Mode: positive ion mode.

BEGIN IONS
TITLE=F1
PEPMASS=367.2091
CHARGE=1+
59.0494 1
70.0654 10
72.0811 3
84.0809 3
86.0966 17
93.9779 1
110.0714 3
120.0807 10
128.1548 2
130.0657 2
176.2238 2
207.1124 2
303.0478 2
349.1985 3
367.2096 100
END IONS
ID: Precursor loses H2O to 349.1985. Formula candidates: C16H27N6O4+ (score 0.79, explains 80%). Top candidate: [M+H]+ of C16H26N6O4. Under C16H27N6O4+: main product ions: 349.1985 C16H25N6O3+, 207.1124 C11H15N2O2+, 130.0657 C9H8N+, 120.0807 C8H10N+, 110.0714 C5H8N3+, 86.0966 C5H12N+, 84.0809 C5H10N+, 72.0811 C4H10N+, 70.0654 C4H8N+, 59.0494 C3H7O+. Elutes at 3.3 min.

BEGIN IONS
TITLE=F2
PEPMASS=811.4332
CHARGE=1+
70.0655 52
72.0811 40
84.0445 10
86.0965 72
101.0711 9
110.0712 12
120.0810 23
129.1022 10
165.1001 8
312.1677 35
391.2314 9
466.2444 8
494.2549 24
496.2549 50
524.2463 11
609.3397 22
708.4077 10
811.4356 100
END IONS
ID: Ion C38H60N8NaO10+, likely [M+Na]+ of C38H60N8O10; structure open. Class: Polypeptides. Another ion of the same compound would help confirm this. Confidence 0.90. Elutes at 3.4 min.
Peak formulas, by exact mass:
- 70.0655 C4H8N+
- 72.0811 C4H10N+
- 84.0445 C4H6NO+
- 86.0965 C5H12N+
- 101.0711 C4H9N2O+
- 110.0712 C5H8N3+
- 120.0810 C8H10N+
- 129.1022 C6H13N2O+
- 165.1001 C7H14N2NaO+
- 811.4356 precursor

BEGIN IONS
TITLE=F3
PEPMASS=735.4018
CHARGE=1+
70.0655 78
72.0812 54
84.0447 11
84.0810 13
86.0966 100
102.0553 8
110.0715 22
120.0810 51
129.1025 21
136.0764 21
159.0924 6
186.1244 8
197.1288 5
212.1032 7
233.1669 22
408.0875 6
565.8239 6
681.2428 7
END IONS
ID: Fragments with one fitting formula: 159.0924 C10H11N2+, 136.0764 C8H10NO+, 129.1025 C6H13N2O+, 120.0810 C8H10N+, 110.0715 C5H8N3+, 102.0553 C4H8NO2+, 86.0966 C5H12N+, 84.0810 C5H10N+, 84.0447 C4H6NO+, 72.0812 C4H10N+, 70.0655 C4H8N+. Commonly read as 136.0764 (tyrosine immonium), 120.0810 (phenylalanine immonium), 110.0715 (histidine immonium), though other structures fit. Elutes at 3.4 min.

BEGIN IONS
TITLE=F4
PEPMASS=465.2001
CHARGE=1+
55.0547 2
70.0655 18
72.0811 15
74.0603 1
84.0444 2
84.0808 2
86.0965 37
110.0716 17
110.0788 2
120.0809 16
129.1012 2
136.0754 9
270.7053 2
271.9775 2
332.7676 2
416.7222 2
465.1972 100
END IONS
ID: Fragments with one fitting formula: 120.0809 C8H10N+, 110.0716 C5H8N3+, 86.0965 C5H12N+, 84.0808 C5H10N+, 84.0444 C4H6NO+, 72.0811 C4H10N+, 70.0655 C4H8N+. Commonly read as 120.0809 (phenylalanine immonium), 110.0716 (histidine immonium), 86.0965 (leucine or isoleucine immonium), though other structures fit. Elutes at 3.4 min.

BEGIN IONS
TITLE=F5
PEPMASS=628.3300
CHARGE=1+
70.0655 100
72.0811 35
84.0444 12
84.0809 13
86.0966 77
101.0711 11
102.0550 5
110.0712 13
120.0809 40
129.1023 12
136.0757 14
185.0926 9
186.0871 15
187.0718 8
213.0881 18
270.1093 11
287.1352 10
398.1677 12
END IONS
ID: Ion C27H46N7O10+, likely [M+H]+ of C27H45N7O10; structure open. This scan alone may not settle the call. Confidence 0.80. Elutes at 3.3 min.
Peak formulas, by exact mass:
- 70.0655 C4H8N+
- 72.0811 C4H10N+
- 84.0444 C4H6NO+
- 84.0809 C5H10N+
- 86.0966 C5H12N+
- 101.0711 C4H9N2O+
- 102.0550 C4H8NO2+
- 110.0712 C5H8N3+
- 120.0809 C8H10N+
- 129.1023 C6H13N2O+
- 136.0757 C8H10NO+
- 185.0926 C8H13N2O3+
- 186.0871 C7H12N3O3+
- 187.0718 C7H11N2O4+
- 287.1352 C11H19N4O5+
- 398.1677 C16H24N5O7+

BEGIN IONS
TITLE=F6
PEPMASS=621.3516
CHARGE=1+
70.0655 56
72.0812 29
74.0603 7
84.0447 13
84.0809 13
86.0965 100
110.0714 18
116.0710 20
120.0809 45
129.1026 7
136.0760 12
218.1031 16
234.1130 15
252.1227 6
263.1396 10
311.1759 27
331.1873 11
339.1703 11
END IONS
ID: Fragments with one fitting formula: 136.0760 C8H10NO+, 129.1026 C6H13N2O+, 120.0809 C8H10N+, 116.0710 C5H10NO2+, 110.0714 C5H8N3+, 86.0965 C5H12N+, 84.0809 C5H10N+, 84.0447 C4H6NO+, 74.0603 C3H8NO+, 72.0812 C4H10N+, 70.0655 C4H8N+. Commonly read as 120.0809 (phenylalanine immonium), 110.0714 (histidine immonium), 86.0965 (leucine or isoleucine immonium), though other structures fit. Elutes at 3.5 min.

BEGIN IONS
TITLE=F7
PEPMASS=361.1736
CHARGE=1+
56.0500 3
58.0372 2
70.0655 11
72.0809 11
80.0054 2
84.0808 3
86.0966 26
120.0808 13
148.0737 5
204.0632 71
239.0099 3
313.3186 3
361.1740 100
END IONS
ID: Ion formula probably C17H26N2NaO5+. Another ion of the same compound would help confirm this. Confidence 0.62. Elutes at 3.3 min.
Peak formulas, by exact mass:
- 56.0500 C3H6N+
- 70.0655 C4H8N+
- 72.0809 C4H10N+
- 84.0808 C5H10N+
- 86.0966 C5H12N+
- 120.0808 C8H10N+
- 148.0737 C7H11NNaO+
- 204.0632 C9H11NNaO3+
- 361.1740 precursor

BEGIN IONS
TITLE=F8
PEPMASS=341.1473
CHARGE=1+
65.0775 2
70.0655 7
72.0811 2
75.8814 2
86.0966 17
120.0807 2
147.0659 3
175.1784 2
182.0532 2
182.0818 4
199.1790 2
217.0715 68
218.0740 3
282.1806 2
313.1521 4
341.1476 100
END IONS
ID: Ion formula probably C17H22N2NaO4+. This scan alone may not settle the call. Confidence 0.89. Elutes at 3.4 min.
Candidates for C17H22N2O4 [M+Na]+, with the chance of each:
- Noopept, CCOC(=O)CNC(=O)C1CCCN1C(=O)Cc1ccccc1 (10%)
- other (90%)
Peak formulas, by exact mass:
- 70.0655 C4H8N+
- 86.0966 C5H12N+
- 147.0659 C6H11O4+
- 182.0818 C9H12NO3+
- 217.0715 C10H12NNaO3+•
- 313.1521 C16H22N2NaO3+ loss of CO
- 341.1476 precursor

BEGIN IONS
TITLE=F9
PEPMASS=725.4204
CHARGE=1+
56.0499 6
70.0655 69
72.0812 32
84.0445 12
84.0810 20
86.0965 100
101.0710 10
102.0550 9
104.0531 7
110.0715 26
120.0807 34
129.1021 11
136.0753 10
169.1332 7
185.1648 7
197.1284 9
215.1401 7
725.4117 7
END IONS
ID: Fragments with one fitting formula: 129.1021 C6H13N2O+, 120.0807 C8H10N+, 110.0715 C5H8N3+, 102.0550 C4H8NO2+, 101.0710 C4H9N2O+, 86.0965 C5H12N+, 84.0810 C5H10N+, 84.0445 C4H6NO+, 72.0812 C4H10N+, 70.0655 C4H8N+, 56.0499 C3H6N+. Commonly read as 120.0807 (phenylalanine immonium), 110.0715 (histidine immonium), 86.0965 (leucine or isoleucine immonium), though other structures fit. Elutes at 3.4 min.

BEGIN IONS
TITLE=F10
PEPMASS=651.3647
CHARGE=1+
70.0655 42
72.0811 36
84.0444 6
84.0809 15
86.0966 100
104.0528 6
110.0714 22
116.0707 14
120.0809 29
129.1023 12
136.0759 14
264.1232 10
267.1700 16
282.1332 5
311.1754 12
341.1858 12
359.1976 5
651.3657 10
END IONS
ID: Fragments with one fitting formula: 136.0759 C8H10NO+, 129.1023 C6H13N2O+, 120.0809 C8H10N+, 116.0707 C5H10NO2+, 110.0714 C5H8N3+, 86.0966 C5H12N+, 84.0809 C5H10N+, 84.0444 C4H6NO+, 72.0811 C4H10N+, 70.0655 C4H8N+. Commonly read as 120.0809 (phenylalanine immonium), 110.0714 (histidine immonium), 86.0966 (leucine or isoleucine immonium), though other structures fit. Formula candidates: C37H51N2O8+ (score 0.11, explains 91%). Elutes at 3.4 min.

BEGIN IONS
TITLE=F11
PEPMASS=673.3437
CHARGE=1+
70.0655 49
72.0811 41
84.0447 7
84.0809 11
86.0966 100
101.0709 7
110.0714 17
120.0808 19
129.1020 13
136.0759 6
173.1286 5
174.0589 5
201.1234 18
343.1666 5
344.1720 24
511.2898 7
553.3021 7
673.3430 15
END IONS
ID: Ion formula probably C32H50N4NaO10+. This scan alone may not settle the call. Confidence 0.61. Elutes at 3.4 min.
Peak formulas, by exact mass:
- 70.0655 C4H8N+
- 72.0811 C4H10N+
- 84.0447 C4H6NO+
- 84.0809 C5H10N+
- 86.0966 C5H12N+
- 101.0709 C4H9N2O+
- 110.0714 C5H8N3+
- 120.0808 C8H10N+
- 129.1020 C6H13N2O+
- 136.0759 C8H10NO+
- 173.1286 C8H17N2O2+
- 201.1234 C9H17N2O3+
- 344.1720 C16H26NO7+
- 511.2898 C26H40N4NaO5+
- 673.3430 precursor

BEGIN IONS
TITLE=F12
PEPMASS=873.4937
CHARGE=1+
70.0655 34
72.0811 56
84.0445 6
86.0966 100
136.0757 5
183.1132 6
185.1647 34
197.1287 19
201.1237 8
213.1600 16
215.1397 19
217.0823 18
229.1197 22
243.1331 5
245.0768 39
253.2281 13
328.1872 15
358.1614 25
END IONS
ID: Ion formula probably C39H69N8O14+. Confidence 0.62. Elutes at 3.3 min.
Peak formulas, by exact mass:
- 70.0655 C4H8N+
- 72.0811 C4H10N+
- 84.0445 C4H6NO+
- 86.0966 C5H12N+
- 136.0757 C8H10NO+
- 183.1132 C9H15N2O2+
- 185.1647 C10H21N2O+
- 197.1287 C10H17N2O2+
- 201.1237 C9H17N2O3+
- 213.1600 C11H21N2O2+
- 215.1397 C10H19N2O3+
- 217.0823 C8H13N2O5+
- 229.1197 C11H13N6+
- 245.0768 C9H13N2O6+
- 253.2281 C15H29N2O+

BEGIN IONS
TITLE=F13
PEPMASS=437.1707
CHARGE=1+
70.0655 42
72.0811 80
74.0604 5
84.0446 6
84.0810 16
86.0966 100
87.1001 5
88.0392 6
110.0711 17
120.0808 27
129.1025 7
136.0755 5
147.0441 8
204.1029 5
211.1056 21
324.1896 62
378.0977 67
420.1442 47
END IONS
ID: Ion formula probably C24H25N2O6+. This scan alone may not settle the call. Confidence 0.80. Elutes at 3.3 min.
Peak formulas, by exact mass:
- 70.0655 C4H8N+
- 72.0811 C4H10N+
- 74.0604 C3H8NO+
- 84.0446 C4H6NO+
- 84.0810 C5H10N+
- 86.0966 C5H12N+
- 88.0392 C3H6NO2+
- 120.0808 C8H10N+
- 129.1025 C6H13N2O+
- 136.0755 C8H10NO+
- 147.0441 C9H7O2+
- 204.1029 C12H14NO2+
- 378.0977 C21H16NO6+ loss of C3H9N
- 420.1442 C24H22NO6+ loss of NH3

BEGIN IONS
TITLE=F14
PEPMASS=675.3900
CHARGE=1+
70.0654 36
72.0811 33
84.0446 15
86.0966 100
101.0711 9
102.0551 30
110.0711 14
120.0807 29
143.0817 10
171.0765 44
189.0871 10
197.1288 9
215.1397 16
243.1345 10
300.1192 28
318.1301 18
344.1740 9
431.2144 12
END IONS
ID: Ion formula probably C30H55N6O11+. This scan alone may not settle the call. Confidence 0.59. Elutes at 3.3 min.
Peak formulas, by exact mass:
- 70.0654 C4H8N+
- 72.0811 C4H10N+
- 84.0446 C4H6NO+
- 86.0966 C5H12N+
- 101.0711 C4H9N2O+
- 102.0551 C4H8NO2+
- 110.0711 C5H8N3+
- 120.0807 C8H10N+
- 143.0817 C6H11N2O2+
- 171.0765 C7H11N2O3+
- 189.0871 C7H13N2O4+
- 197.1288 C10H17N2O2+
- 215.1397 C10H19N2O3+
- 300.1192 C12H18N3O6+
- 318.1301 C12H20N3O7+
- 431.2144 C18H31N4O8+

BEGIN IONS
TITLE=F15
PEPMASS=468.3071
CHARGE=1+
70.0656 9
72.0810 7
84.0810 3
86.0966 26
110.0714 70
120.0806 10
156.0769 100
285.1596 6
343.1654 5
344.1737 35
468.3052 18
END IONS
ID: Ion formula probably C24H42N3O6+. This scan alone may not settle the call. Confidence 0.69. Elutes at 3.5 min.
Peak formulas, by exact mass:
- 70.0656 C4H8N+
- 72.0810 C4H10N+
- 86.0966 C5H12N+
- 110.0714 C5H8N3+
- 120.0806 C8H10N+
- 156.0769 C6H10N3O2+
- 468.3052 precursor

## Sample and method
Organism or sample type: Mus musculus
Instrument: Q Exactive
Study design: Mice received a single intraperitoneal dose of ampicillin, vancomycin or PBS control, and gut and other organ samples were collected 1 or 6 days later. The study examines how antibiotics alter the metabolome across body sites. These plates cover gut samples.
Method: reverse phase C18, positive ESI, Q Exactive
Extract: methanol-water (1:1)
Material: caecum
Project: ABX 3D Mouse Plates 1-16
Tags: 3DMouse
Accession: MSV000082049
